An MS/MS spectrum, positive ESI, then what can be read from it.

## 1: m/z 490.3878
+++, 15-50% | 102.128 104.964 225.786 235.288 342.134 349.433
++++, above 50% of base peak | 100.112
Best ion formula, uncertain: C30H52NO4+. A better scan would help confirm this. The spectrum may be mixed. RT = 1615 s Collision energy 21.

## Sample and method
Sample origin: Homo sapiens; human cytomegalovirus
Mass spectrometer: Thermo Orbitrap Exploris 240
Sample: material: cultured primary fibroblast cells; strain: primary human foreskin fibroblasts (HFF); time: 72 hours post infection; treatment: HCMV infection with vehicle (water); method: positive mode, reversed phase C18; chromatography: Reversed phase; Phenomenex Kinetex C18 (100 x 2.1mm,2.6um)
Title: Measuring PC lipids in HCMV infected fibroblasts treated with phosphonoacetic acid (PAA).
